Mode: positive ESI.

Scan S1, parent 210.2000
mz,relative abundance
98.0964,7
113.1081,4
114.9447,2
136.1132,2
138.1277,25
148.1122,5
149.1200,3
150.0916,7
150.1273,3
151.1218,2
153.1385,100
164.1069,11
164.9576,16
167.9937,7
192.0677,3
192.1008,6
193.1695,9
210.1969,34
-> Not annotated. Elutes at 145 s.

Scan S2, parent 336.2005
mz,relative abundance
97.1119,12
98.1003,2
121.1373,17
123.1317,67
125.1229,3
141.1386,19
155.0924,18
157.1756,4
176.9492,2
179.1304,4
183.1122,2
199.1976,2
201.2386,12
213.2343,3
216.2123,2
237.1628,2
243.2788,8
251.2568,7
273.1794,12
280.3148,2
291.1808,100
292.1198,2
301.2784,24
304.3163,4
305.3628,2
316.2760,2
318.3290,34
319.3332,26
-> Losses from the precursor: CH3NO to 291.1808. Small ions: 155.0924 C6H11N4O+, 141.1386 C8H17N2+. Elutes at 257 s.

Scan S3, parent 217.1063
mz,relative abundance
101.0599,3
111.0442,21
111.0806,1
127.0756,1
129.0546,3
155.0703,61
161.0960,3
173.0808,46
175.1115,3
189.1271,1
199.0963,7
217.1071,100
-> Best ion formula, uncertain: C10H17O5+. The call may need more than this one scan. Elutes at 280 s.
Possible structures (probability): 0.27 Lactone G (AA-DEG), O=C1CCCCC(=O)OCCOCCO1 as [M+H]+; 0.11 bis(2-hydroxyethyl) hexanedioate, O=C(CCCCC(=O)OCCO)OCCO as [M+H-H2O]+; 0.62 not listed
Peak assignments: 217.1071 C10H17O5+ precursor; 199.0963 C10H15O4+; 173.0808 C8H13O4+; 155.0703 C8H11O3+; 129.0546 C6H9O3+; 111.0442 C6H7O2+; 101.0599 C5H9O2+

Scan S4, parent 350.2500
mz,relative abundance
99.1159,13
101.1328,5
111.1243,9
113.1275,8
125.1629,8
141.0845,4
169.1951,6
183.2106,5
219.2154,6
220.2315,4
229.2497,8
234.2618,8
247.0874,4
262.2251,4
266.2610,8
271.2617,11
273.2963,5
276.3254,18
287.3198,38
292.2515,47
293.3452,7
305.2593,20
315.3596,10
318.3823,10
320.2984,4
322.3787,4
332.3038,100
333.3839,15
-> Small ions: 169.1951 C12H25+, 99.1159 C7H15+. Elutes at 356 s.

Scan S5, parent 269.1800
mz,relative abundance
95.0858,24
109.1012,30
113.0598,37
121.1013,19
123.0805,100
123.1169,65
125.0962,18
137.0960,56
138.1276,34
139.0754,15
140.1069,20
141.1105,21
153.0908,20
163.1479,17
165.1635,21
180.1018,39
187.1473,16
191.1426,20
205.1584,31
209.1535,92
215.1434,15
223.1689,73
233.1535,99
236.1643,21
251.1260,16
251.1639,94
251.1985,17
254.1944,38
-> Small ions: 138.1276 C9H16N+, 123.1169 C9H15+, 121.1013 C9H13+, 95.0858 C7H11+. Elutes at 356 s.

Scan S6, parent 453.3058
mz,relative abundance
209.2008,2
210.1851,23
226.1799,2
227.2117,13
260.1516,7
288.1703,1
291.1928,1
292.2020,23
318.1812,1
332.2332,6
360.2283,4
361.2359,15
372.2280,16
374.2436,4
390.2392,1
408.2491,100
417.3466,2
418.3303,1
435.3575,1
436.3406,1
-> Candidate ion formulas, none certain: C23H41N4O5+, score 0.12. Losses from the precursor: C2H7N to 408.2491. Elutes at 408 s.

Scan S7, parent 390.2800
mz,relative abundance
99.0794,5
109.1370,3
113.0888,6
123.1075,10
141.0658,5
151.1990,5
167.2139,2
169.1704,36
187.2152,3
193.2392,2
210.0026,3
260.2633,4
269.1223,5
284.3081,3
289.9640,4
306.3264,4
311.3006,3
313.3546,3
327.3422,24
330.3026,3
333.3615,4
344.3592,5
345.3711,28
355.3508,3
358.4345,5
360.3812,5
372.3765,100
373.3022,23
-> Small ions: 169.1704 C10H21N2+, 141.0658 C6H9N2O2+. Elutes at 420 s.

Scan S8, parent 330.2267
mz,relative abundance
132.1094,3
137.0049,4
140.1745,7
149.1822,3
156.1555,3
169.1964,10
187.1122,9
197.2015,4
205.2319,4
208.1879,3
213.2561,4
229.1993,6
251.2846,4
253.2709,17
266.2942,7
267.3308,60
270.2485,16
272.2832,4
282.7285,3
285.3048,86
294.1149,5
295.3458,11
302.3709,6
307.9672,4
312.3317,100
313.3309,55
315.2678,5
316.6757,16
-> Best ion formula, uncertain: C17H32NO5+. Some main peaks are unassigned, so the spectrum may be mixed. Elutes at 449 s.

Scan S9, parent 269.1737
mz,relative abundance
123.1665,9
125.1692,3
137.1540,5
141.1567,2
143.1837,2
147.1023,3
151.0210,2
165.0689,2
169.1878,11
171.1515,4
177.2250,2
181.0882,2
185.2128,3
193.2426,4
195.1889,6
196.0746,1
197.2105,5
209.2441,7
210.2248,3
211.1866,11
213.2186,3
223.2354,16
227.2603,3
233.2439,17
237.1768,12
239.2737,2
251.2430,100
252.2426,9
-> Best ion formula, uncertain: C15H25O4+. This ion alone may not settle the call. Some main peaks are unassigned, so the spectrum may be mixed. Elutes at 451 s.

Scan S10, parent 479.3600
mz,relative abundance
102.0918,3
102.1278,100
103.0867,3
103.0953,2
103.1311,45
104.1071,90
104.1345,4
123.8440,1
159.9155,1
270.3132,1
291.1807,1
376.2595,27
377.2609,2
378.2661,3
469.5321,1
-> Small ions: 104.1071 C5H14NO+, 102.1278 C6H16N+. Elutes at 494 s.

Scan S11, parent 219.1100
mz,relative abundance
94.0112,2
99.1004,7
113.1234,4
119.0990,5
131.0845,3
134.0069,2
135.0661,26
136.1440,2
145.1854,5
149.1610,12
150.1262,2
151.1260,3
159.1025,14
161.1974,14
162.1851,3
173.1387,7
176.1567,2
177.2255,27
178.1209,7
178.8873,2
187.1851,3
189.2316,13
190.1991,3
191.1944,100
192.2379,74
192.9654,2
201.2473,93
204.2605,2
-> Small ions: 159.1025 C8H15O3+. Elutes at 522 s.

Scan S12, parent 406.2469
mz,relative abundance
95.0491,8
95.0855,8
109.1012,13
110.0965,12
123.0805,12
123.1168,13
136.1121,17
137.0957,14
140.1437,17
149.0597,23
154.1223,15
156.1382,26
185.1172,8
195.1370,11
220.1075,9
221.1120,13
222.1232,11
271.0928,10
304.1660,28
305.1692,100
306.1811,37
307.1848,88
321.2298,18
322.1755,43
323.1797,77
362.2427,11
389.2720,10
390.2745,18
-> Small ions: 140.1437 C9H18N+, 136.1121 C9H14N+, 123.1168 C9H15+, 110.0965 C7H12N+, 109.1012 C8H13+, 95.0855 C7H11+. Elutes at 558 s.

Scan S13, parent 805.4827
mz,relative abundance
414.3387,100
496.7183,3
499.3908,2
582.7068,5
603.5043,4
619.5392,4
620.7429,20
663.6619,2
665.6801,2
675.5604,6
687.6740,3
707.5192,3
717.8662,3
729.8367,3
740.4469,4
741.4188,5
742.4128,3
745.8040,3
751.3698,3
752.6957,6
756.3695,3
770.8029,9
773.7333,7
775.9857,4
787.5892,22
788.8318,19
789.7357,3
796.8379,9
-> Best ion formula, uncertain: C42H66N6NaO8+. This ion alone may not settle the call. Elutes at 679 s.
Peak assignments: 414.3387 C27H44NO2+

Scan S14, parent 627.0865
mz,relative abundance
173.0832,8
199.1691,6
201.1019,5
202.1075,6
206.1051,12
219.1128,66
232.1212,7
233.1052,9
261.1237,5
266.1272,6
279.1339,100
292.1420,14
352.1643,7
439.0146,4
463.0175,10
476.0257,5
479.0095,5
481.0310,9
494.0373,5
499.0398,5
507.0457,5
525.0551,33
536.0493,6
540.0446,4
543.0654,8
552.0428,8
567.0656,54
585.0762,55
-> Losses from the precursor: C2H2O to 585.0762, C2H4O2 to 567.0656. Elutes at 698 s.

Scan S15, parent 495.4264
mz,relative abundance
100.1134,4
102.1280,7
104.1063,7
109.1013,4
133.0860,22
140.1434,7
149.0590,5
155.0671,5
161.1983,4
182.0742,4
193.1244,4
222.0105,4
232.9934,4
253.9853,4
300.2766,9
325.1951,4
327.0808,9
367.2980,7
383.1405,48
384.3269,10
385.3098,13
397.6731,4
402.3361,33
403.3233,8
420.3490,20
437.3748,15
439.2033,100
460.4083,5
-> Small ions: 140.1434 C9H18N+, 104.1063 C5H14NO+, 102.1280 C6H16N+. Elutes at 836 s.

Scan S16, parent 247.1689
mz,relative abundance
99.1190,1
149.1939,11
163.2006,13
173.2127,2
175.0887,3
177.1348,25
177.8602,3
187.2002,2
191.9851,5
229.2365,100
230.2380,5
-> Composition C16H23O2+; not identified further. This scan alone may not settle the call. Some main peaks are unassigned, so the spectrum may be mixed. Elutes at 949 s.

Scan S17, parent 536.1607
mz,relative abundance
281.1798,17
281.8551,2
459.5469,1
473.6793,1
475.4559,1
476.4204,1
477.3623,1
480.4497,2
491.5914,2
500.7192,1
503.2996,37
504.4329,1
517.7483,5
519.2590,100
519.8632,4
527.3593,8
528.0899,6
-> Reads as siloxane background ion. This scan alone may not settle the call. Elutes at 977 s.

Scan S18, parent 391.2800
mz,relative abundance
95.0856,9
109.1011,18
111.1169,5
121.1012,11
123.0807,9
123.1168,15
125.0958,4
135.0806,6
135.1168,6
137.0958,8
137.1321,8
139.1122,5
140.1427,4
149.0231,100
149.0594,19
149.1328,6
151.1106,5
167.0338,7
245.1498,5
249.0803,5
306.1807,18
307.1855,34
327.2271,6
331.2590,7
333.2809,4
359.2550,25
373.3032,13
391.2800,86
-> Losses from the precursor: CH4O to 359.2550. Small ions: 149.1328 C11H17+, 137.1321 C10H17+, 135.1168 C10H15+, 135.0806 C9H11O+, 123.1168 C9H15+, 123.0807 C8H11O+, 121.1012 C9H13+, 111.1169 C8H15+, 109.1011 C8H13+, 95.0856 C7H11+. Elutes at 978 s.

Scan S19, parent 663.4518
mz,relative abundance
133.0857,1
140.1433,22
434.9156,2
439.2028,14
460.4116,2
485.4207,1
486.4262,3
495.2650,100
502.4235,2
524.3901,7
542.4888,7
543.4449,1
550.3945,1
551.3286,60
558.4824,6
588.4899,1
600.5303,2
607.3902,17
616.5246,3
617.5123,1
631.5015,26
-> [M+H]+ of C42H63O4P, probably Tris(2,4-di-tert-butylphenyl)phosphate, CC(C)(C)c1ccc(OP(=O)(Oc2ccc(C(C)(C)C)cc2C(C)(C)C)Oc2ccc(C(C)(C)C)cc2C(C)(C)C)c(C(C)(C)C)c1. Class: Organic phosphoric acids and derivatives. Elutes at 986 s.
Possible structures for C42H63O4P [M+H]+ (probability): 0.77 Tris(2,4-di-tert-butylphenyl)phosphate, CC(C)(C)c1ccc(OP(=O)(Oc2ccc(C(C)(C)C)cc2C(C)(C)C)Oc2ccc(C(C)(C)C)cc2C(C)(C)C)c(C(C)(C)C)c1; 0.04 tris(3,5-ditert-butylphenyl) phosphate, CC(C)(C)c1cc(OP(=O)(Oc2cc(C(C)(C)C)cc(C(C)(C)C)c2)Oc2cc(C(C)(C)C)cc(C(C)(C)C)c2)cc(C(C)(C)C)c1; 0.19 not listed
Peak assignments: 607.3902 C38H56O4P+; 551.3286 C34H48O4P+; 495.2650 C30H40O4P+; 439.2028 C26H32O4P+

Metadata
Organism: Homo sapiens
MS platform: LTQ Orbitrap Velos
Sample: time: 12 h; material: primary human airway epithelial cells; treatment: icMERS-CoV infection; method: lipidomics LC-MS/MS positive mode, HSS T3 column, LTQ Orbitrap Velos
Study: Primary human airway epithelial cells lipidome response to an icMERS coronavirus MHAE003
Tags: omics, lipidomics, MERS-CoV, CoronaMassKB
